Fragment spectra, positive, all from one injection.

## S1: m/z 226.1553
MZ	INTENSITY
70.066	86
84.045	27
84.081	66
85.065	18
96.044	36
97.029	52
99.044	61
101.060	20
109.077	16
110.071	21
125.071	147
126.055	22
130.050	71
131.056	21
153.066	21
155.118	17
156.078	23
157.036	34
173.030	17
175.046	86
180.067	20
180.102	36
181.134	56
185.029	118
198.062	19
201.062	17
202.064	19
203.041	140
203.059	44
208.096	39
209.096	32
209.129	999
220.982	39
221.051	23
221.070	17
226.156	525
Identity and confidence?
Ion formula probably C11H20N3O2+. RT = 24 s.
Assigned peaks: 226.156 = precursor; 209.129 = C11H17N2O2+ loss of NH3; 181.134 = C10H17N2O+ loss of CH3NO; 125.071 = C6H9N2O+; 99.044 = C5H7O2+; 97.029 = C5H5O2+; 84.081 = C5H10N+; 70.066 = C4H8N+

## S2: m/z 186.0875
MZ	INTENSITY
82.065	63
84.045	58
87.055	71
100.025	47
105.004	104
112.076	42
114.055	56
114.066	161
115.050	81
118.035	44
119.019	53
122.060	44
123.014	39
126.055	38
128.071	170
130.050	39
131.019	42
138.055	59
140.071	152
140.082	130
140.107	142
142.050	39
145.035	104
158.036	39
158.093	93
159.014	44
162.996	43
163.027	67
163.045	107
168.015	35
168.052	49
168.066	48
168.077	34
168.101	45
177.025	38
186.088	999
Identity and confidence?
Likely formula C7H11N3O3 ([M+H]+, ion C7H12N3O3+). RT = 22 s

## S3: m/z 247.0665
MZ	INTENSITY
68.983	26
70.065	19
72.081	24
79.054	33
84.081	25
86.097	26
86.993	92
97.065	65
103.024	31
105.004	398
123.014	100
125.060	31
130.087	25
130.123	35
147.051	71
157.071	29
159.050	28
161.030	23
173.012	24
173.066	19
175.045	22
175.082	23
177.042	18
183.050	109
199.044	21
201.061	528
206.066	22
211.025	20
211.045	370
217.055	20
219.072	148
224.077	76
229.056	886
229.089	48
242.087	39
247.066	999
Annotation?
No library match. Formula: undetermined. Losses from the precursor: H2O to 229.056, CO to 219.072, 2 H2O to 211.045, CH2O2 to 201.061. RT = 24 s

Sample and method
Organism or sample type: Homo sapiens
Mass spectrometer: Q Exactive
Time: day 5
Treatment: bacteriophage therapy with antibiotics
Material: feces swab
Method: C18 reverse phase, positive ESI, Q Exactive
Clinical group: Staphylococcus aureus device infection
Extract: ethanol-water (9:1)
Dataset: Bacteriophage
